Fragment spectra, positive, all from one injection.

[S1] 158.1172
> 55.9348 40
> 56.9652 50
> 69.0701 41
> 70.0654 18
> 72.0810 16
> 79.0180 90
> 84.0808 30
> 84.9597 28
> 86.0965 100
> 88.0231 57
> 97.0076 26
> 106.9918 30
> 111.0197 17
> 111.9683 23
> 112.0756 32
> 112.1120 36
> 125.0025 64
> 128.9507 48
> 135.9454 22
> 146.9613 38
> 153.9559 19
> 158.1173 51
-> Tentative composition C8H16NO2+. Much of the strong signal is not assigned to this ion. It comes off at 98 s.

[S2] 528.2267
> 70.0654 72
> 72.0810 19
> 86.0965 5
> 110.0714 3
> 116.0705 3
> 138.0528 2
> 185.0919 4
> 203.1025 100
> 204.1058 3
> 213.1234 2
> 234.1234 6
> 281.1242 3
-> Tentative composition C22H34N5O10+. It comes off at 98 s.
Peaks: m/z 234.1234 C12H16N3O2+; m/z 203.1025 C8H15N2O4+; m/z 185.0919 C8H13N2O3+; m/z 86.0965 C5H12N+; m/z 72.0810 C4H10N+; m/z 70.0654 C4H8N+

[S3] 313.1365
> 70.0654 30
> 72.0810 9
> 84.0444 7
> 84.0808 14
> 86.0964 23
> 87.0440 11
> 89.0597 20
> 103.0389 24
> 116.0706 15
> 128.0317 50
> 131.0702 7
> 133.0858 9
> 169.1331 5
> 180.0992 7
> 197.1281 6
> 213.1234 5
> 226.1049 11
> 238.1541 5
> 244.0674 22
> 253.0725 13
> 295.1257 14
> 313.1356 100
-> Neutral losses: H2O to 295.1257. Fragments with one fitting formula: 131.0702 C6H11O3+, 116.0706 C5H10NO2+, 103.0389 C4H7O3+, 89.0597 C4H9O2+, 87.0440 C4H7O2+, 86.0964 C5H12N+, 84.0808 C5H10N+, 84.0444 C4H6NO+, 72.0810 C4H10N+, 70.0654 C4H8N+. Formula candidates: C12H22N2NaO6+ (92% of fragment height). It comes off at 99 s.

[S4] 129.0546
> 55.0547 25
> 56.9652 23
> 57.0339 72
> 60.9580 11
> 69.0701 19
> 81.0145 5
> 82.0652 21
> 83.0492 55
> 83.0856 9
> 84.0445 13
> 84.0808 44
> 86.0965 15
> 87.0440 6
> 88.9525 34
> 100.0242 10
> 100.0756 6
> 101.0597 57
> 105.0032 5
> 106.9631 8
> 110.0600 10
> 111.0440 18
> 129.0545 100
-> Neutral losses: H2O to 111.0440, CO to 101.0597, CH2O2 to 83.0492, C2H2O3 to 55.0547. Fragments with one fitting formula: 111.0440 C6H7O2+, 101.0597 C5H9O2+, 87.0440 C4H7O2+, 84.0445 C4H6NO+, 83.0492 C5H7O+, 69.0701 C5H9+, 57.0339 C3H5O+, 55.0547 C4H7+. It comes off at 99 s.

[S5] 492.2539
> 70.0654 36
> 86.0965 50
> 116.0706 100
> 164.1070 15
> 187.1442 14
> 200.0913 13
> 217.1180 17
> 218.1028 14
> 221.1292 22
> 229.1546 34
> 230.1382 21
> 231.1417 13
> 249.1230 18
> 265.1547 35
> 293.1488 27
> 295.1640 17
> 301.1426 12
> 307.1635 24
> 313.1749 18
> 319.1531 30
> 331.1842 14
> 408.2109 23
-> Fragments with one fitting formula: 164.1070 C10H14NO+, 116.0706 C5H10NO2+, 86.0965 C5H12N+, 70.0654 C4H8N+. It comes off at 102 s.

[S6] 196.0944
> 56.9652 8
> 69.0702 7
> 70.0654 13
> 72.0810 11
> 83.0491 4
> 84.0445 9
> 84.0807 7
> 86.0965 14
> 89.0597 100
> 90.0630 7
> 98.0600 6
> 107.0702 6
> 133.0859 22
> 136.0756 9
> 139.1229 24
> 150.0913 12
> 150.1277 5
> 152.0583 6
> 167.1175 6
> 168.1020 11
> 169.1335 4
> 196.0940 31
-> C8H15NNaO3+; most likely C8H15NO3 as [M+Na]+. No structure assigned. Class: Carboxylic acids and derivatives. Another ion of the same compound would help confirm this. It comes off at 102 s.
Peaks: m/z 196.0940 C8H15NNaO3+ precursor; m/z 136.0756 C8H10NO+; m/z 107.0702 C4H11O3+; m/z 98.0600 C5H8NO+; m/z 89.0597 C4H9O2+; m/z 86.0965 C5H12N+; m/z 84.0807 C5H10N+; m/z 84.0445 C4H6NO+; m/z 72.0810 C4H10N+; m/z 70.0654 C4H8N+; m/z 69.0702 C5H9+

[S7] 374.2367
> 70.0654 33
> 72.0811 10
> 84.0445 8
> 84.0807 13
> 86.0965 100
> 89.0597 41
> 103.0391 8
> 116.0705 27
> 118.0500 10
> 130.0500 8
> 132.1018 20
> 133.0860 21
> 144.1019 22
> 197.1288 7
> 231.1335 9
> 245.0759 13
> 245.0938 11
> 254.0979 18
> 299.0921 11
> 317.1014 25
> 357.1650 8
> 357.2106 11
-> Tentative composition C15H36NO9+. This scan alone may not settle the call. It comes off at 102 s.
Peaks: m/z 357.2106 C15H33O9+; m/z 103.0391 C4H7O3+; m/z 89.0597 C4H9O2+

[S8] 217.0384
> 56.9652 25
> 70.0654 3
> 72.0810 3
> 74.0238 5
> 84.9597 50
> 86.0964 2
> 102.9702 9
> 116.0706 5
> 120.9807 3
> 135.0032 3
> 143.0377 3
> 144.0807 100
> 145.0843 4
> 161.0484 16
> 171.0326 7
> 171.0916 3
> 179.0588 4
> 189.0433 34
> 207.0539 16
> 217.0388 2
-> Likely calcium adduct ion: CaC7H13O5+. It comes off at 102 s.

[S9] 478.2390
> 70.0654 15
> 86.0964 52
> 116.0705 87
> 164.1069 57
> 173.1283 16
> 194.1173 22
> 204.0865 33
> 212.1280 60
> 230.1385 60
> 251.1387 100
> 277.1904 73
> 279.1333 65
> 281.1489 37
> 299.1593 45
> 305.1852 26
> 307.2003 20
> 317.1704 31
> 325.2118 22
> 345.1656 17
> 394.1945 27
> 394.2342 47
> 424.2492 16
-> C20H36N3O10+; most likely C20H35N3O10 as [M+H]+. No structure assigned. It comes off at 103 s.
Peaks: m/z 345.1656 C15H25N2O7+; m/z 325.2118 C17H29N2O4+; m/z 317.1704 C14H25N2O6+; m/z 307.2003 C17H27N2O3+; m/z 305.1852 C17H25N2O3+; m/z 299.1593 C14H23N2O5+; m/z 281.1489 C14H21N2O4+; m/z 277.1904 C16H25N2O2+; m/z 251.1387 C13H19N2O3+; m/z 230.1385 C11H20NO4+; m/z 212.1280 C11H18NO3+; m/z 204.0865 C8H14NO5+; m/z 194.1173 C11H16NO2+; m/z 173.1283 C8H17N2O2+; m/z 164.1069 C10H14NO+; m/z 116.0705 C5H10NO2+; m/z 86.0964 C5H12N+; m/z 70.0654 C4H8N+
Structure candidates for C20H35N3O10 [M+H]+, most likely first: CC(C)CC(NC(=O)C(CO)NCC(=O)C(O)C(O)C(O)CO)C(=O)N1CCCC1C(=O)O (in silico), p=0.07; CCC(C)C(NC(=O)C(CO)NCC(=O)C(O)C(O)C(O)CO)C(=O)N1CCCC1C(=O)O (in silico), p=0.03; other, p=0.90

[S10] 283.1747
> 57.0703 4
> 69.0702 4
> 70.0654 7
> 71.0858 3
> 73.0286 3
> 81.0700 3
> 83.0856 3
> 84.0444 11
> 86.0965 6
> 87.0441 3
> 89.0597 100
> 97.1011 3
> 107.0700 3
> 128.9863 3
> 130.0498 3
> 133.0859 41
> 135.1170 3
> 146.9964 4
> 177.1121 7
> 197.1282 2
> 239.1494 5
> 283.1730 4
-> Tentatively Hexaethylene glycol, OCCOCCOCCOCCOCCOCCO (C12H26O7, [M+H]+). It comes off at 103 s.
Peaks: m/z 283.1730 C12H27O7+ precursor; m/z 239.1494 C10H23O6+; m/z 177.1121 C8H17O4+; m/z 89.0597 C4H9O2+; m/z 57.0703 C4H9+
Structure candidates for C12H26O7 [M+H]+, most likely first: Hexaethylene glycol, OCCOCCOCCOCCOCCOCCO, p=0.64; other, p=0.36

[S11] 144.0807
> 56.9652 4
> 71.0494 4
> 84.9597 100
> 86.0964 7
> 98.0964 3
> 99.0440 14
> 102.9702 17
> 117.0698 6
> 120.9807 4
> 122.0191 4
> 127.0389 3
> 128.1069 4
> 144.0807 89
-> Tentative composition C10H10N+. Much of the strong signal is not assigned to this ion. It comes off at 104 s.

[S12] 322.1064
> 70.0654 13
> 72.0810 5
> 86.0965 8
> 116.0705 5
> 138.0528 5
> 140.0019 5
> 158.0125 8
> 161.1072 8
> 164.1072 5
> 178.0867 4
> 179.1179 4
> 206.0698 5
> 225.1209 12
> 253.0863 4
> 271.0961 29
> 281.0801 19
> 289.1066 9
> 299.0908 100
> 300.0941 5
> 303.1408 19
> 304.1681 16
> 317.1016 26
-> Reads as metal adduct ion. It comes off at 104 s.

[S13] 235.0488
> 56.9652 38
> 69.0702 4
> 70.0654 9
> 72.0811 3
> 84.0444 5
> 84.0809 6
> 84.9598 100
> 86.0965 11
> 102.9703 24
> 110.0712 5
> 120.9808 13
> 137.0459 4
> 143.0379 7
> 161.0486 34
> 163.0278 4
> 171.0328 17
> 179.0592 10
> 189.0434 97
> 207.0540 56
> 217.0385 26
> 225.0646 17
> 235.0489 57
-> Likely calcium adduct ion: CaC7H15O6+. It comes off at 104 s.

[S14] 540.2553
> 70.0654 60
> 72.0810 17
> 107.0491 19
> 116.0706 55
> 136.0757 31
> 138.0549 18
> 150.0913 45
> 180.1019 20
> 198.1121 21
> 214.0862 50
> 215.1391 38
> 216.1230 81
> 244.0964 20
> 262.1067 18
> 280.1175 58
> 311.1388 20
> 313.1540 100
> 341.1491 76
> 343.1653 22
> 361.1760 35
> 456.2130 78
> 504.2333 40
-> C25H38N3O10+; most likely C25H37N3O10 as [M+H]+. No structure assigned. Class: Carboxylic acids and derivatives. It comes off at 104 s.
Peaks: m/z 504.2333 C25H34N3O8+; m/z 456.2130 C24H30N3O6+; m/z 361.1760 C19H25N2O5+; m/z 343.1653 C19H23N2O4+; m/z 313.1540 C18H21N2O3+; m/z 280.1175 C14H18NO5+; m/z 262.1067 C14H16NO4+; m/z 244.0964 C14H14NO3+; m/z 216.1230 C10H18NO4+; m/z 215.1391 C10H19N2O3+; m/z 214.0862 C13H12NO2+; m/z 198.1121 C10H16NO3+; m/z 180.1019 C10H14NO2+; m/z 150.0913 C9H12NO+; m/z 138.0549 C7H8NO2+; m/z 136.0757 C8H10NO+; m/z 116.0706 C5H10NO2+; m/z 107.0491 C7H7O+; m/z 72.0810 C4H10N+; m/z 70.0654 C4H8N+
Structure candidates for C25H37N3O10 [M+H]+, most likely first: CC(C)C(NCC(=O)C(O)C(O)C(O)CO)C(=O)NC(Cc1ccc(O)cc1)C(=O)N1CCCC1C(=O)O (in silico), p=0.11; CC(C)C(NC(=O)C(Cc1ccc(O)cc1)NCC(=O)C(O)C(O)C(O)CO)C(=O)N1CCCC1C(=O)O (in silico), p=0.06; other, p=0.83

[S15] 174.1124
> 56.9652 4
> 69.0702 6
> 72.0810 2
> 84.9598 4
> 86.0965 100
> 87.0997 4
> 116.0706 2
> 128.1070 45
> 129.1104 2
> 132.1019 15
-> Tentatively N-acetyl-l-leucine, CC(=O)NC(CC(C)C)C(=O)O or a related isomer (C8H15NO3, [M+H]+). Class: Carboxylic acids and derivatives. It comes off at 104 s.
Peaks: m/z 132.1019 C6H14NO2+; m/z 128.1070 C7H14NO+; m/z 86.0965 C5H12N+; m/z 69.0702 C5H9+
Structure candidates for C8H15NO3 [M+H]+, most likely first: N-acetyl-l-leucine, CC(=O)NC(CC(C)C)C(=O)O, p=0.62; N-Acetyl-allo-isoleucine, CCC(C)C(NC(C)=O)C(=O)O, p=0.06; N-acetyl-d-norleucine, CCCCC(NC(C)=O)C(=O)O, p=0.06; other, p=0.26

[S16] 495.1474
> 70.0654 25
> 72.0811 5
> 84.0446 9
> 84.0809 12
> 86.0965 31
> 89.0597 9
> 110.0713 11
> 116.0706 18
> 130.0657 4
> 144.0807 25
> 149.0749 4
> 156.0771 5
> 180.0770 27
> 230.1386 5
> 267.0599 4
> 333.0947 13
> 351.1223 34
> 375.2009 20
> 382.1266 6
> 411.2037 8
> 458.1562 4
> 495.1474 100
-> Neutral losses: C6H10O5 to 333.0947. Fragments with one fitting formula: 144.0807 C10H10N+, 130.0657 C9H8N+, 116.0706 C5H10NO2+, 89.0597 C4H9O2+, 86.0965 C5H12N+, 84.0809 C5H10N+, 84.0446 C4H6NO+, 72.0811 C4H10N+, 70.0654 C4H8N+. It comes off at 105 s.

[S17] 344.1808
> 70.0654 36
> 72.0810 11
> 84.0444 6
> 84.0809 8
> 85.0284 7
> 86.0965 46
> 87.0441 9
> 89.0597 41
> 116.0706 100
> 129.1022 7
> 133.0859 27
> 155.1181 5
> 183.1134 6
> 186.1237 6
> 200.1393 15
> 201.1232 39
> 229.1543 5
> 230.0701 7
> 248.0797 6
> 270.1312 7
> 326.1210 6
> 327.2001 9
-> C15H26N3O6+; most likely C15H25N3O6 as [M+H]+. No structure assigned. Class: Carboxylic acids and derivatives. It comes off at 105 s.
Peaks: m/z 229.1543 C11H21N2O3+; m/z 201.1232 C9H17N2O3+; m/z 200.1393 C9H18N3O2+; m/z 186.1237 C8H16N3O2+; m/z 183.1134 C9H15N2O2+; m/z 155.1181 C8H15N2O+; m/z 129.1022 C6H13N2O+; m/z 116.0706 C5H10NO2+; m/z 89.0597 C4H9O2+; m/z 87.0441 C4H7O2+; m/z 86.0965 C5H12N+; m/z 85.0284 C4H5O2+; m/z 84.0809 C5H10N+; m/z 84.0444 C4H6NO+; m/z 72.0810 C4H10N+; m/z 70.0654 C4H8N+
Structure candidates for C15H25N3O6 [M+H]+, most likely first: Asp-Leu-Pro, CC(C)CC(NC(=O)C(N)CC(=O)O)C(=O)N1CCCC1C(=O)O, p=0.06; Asp-Ile-Pro, CCC(C)C(NC(=O)C(N)CC(=O)O)C(=O)N1CCCC1C(=O)O, p=0.05; other, p=0.89

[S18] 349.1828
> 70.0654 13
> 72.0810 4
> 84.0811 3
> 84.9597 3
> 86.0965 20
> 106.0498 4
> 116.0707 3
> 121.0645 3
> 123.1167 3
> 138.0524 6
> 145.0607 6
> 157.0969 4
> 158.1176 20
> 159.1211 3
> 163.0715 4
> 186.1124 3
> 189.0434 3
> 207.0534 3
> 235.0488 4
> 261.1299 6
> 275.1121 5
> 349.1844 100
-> Fragments with one fitting formula: 158.1176 C8H16NO2+, 145.0607 C5H9N2O3+, 123.1167 C9H15+, 116.0707 C5H10NO2+, 106.0498 C3H8NO3+, 86.0965 C5H12N+, 84.0811 C5H10N+, 72.0810 C4H10N+, 70.0654 C4H8N+. Formula candidates: C12H25N6O6+ (88% of fragment height). It comes off at 105 s.

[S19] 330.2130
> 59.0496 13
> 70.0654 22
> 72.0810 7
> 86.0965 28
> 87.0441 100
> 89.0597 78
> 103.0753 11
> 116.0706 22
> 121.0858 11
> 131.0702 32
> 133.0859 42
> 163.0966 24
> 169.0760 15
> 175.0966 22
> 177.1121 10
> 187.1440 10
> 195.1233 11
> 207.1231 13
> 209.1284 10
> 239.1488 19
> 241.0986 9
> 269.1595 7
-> Tentative composition C13H32NO8+. Another ion of the same compound would help confirm this. It comes off at 106 s.
Peaks: m/z 269.1595 C11H25O7+; m/z 239.1488 C10H23O6+; m/z 195.1233 C8H19O5+; m/z 177.1121 C8H17O4+; m/z 175.0966 C8H15O4+; m/z 163.0966 C7H15O4+; m/z 131.0702 C6H11O3+; m/z 121.0858 C5H13O3+; m/z 116.0706 C5H10NO2+; m/z 103.0753 C5H11O2+; m/z 89.0597 C4H9O2+; m/z 87.0441 C4H7O2+; m/z 86.0965 C5H12N+; m/z 72.0810 C4H10N+; m/z 70.0654 C4H8N+; m/z 59.0496 C3H7O+

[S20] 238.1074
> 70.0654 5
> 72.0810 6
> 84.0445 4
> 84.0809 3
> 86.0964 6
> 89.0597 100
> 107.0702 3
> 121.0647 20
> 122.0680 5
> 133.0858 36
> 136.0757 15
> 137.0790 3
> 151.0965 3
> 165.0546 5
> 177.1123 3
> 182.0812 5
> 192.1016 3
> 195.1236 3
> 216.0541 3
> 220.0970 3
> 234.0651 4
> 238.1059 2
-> [M+H]+ of C12H15NO4, probably 4-[2-(4-hydroxyphenyl)ethylamino]-4-oxobutanoic acid, O=C(O)CCC(=O)NCCc1ccc(O)cc1. Class: Phenols. This scan alone may not settle the call. It comes off at 106 s.
Peaks: m/z 238.1059 C12H16NO4+ precursor; m/z 182.0812 C9H12NO3+; m/z 165.0546 C9H9O3+; m/z 136.0757 C8H10NO+ from *NCCc1ccc(O)cc1; m/z 121.0647 C8H9O+ from *CCc1ccc(O)cc1; m/z 89.0597 C4H9O2+; m/z 86.0964 C5H12N+; m/z 84.0445 C4H6NO+; m/z 72.0810 C4H10N+; m/z 70.0654 C4H8N+
Structure candidates for C12H15NO4 [M+H]+, most likely first: 4-[2-(4-hydroxyphenyl)ethylamino]-4-oxobutanoic acid, O=C(O)CCC(=O)NCCc1ccc(O)cc1, p=0.71; other, p=0.29

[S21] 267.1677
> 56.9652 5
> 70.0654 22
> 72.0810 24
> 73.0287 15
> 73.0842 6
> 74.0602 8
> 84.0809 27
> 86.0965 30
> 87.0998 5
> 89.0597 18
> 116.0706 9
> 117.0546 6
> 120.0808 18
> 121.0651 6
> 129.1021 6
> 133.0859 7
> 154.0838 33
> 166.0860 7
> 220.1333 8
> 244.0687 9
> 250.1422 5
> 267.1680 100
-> Tentatively Leucylleucine, CC(C)CC(N)C(=O)NC(CC(C)C)C(=O)O or a related isomer (C12H24N2O3, [M+Na]+). Class: Carboxylic acids and derivatives. It comes off at 106 s.
Peaks: m/z 267.1680 C12H24N2NaO3+ precursor; m/z 250.1422 C12H21NNaO3+; m/z 166.0860 C9H12NO2+; m/z 154.0838 C6H13NNaO2+; m/z 129.1021 C6H13N2O+; m/z 121.0651 C8H9O+; m/z 120.0808 C8H10N+; m/z 117.0546 C5H9O3+; m/z 116.0706 C5H10NO2+; m/z 86.0965 C5H12N+; m/z 84.0809 C5H10N+; m/z 74.0602 C3H8NO+; m/z 73.0287 C3H5O2+; m/z 72.0810 C4H10N+; m/z 70.0654 C4H8N+
Structure candidates for C12H24N2O3 [M+Na]+, most likely first: Isoleucylisoleucine, CCC(C)C(N)C(=O)NC(C(=O)O)C(C)CC, p=0.06; H-Ile-Leu-OH, CCC(C)C(N)C(=O)NC(CC(C)C)C(=O)O, p=0.04; Leucylleucine, CC(C)CC(N)C(=O)NC(CC(C)C)C(=O)O, p=0.04; other, p=0.86

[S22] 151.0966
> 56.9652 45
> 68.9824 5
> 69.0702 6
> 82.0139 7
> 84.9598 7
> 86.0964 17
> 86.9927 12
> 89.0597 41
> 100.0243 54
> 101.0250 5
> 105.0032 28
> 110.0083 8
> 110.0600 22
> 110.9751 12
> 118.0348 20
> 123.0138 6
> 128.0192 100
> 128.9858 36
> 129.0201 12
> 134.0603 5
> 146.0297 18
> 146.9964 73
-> Fragments with one fitting formula: 89.0597 C4H9O2+, 86.0964 C5H12N+. It comes off at 107 s.

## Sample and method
Sample origin: Homo sapiens
Mass spectrometer: Q Exactive
Study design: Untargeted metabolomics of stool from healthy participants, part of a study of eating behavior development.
Clinical group: healthy
Method: C18 RP-UHPLC, Q Exactive, positive mode
Extract: ethanol-water (9:1)
Material: stool
Data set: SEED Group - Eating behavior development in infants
